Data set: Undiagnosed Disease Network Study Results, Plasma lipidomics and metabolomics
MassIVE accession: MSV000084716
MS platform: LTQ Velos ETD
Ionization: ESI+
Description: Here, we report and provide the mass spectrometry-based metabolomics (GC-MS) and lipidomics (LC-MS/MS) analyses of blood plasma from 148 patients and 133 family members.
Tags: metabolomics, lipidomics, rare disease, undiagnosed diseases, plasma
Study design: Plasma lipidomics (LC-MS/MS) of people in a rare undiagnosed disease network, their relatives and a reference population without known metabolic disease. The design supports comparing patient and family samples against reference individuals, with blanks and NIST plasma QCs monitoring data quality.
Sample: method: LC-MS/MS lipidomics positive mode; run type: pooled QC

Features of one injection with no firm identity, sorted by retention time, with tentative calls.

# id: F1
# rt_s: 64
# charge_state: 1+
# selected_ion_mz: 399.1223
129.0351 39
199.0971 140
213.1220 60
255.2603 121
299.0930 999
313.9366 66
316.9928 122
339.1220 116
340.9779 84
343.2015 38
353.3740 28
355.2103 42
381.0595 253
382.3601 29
Unknown.

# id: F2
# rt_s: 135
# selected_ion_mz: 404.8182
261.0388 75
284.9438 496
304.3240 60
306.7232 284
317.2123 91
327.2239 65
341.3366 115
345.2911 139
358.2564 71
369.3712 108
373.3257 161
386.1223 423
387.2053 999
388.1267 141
Reads as inorganic or metal-containing ion. This scan alone may not settle the call. Confidence 0.78.

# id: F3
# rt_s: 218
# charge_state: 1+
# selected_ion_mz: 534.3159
104.1068 369 C5H14NO+
146.9818 67 C2H5NaO4P+
351.2505 111 C19H36NaO4+ loss of C5H14NO4P
475.2428 999 C21H41NaO8P+ loss of C3H9N
534.3170 91 precursor
Tentatively the lipid LPC 16:0;O (C24H50NO8P, [M+Na]+). This scan alone may not settle the call. Confidence 0.90.

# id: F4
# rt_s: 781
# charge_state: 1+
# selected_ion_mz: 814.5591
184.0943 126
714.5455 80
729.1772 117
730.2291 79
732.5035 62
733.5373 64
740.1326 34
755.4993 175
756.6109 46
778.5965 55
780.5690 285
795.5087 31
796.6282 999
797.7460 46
Tentative composition C44H81NO10P+. This scan alone may not settle the call. Some main peaks are unassigned, so the spectrum may be mixed.

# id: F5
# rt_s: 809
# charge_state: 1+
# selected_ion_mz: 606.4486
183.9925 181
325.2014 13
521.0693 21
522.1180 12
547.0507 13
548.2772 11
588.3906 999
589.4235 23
Tentative composition C32H65NO7P+. Some main peaks are unassigned, so the spectrum may be mixed.

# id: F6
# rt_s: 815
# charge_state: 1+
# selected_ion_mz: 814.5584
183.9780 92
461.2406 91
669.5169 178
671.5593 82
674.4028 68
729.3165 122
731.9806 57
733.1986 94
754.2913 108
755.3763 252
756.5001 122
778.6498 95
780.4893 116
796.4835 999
Tentative composition C44H81NO10P+. This scan alone may not settle the call. Some main peaks are unassigned, so the spectrum may be mixed.

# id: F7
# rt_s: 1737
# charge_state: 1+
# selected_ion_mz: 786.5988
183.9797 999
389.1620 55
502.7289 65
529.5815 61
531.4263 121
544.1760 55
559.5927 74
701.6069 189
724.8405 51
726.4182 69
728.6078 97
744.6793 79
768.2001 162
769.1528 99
Tentative composition C44H85NO8P+. Likely class: Glycerophospholipids. Confidence 0.76.
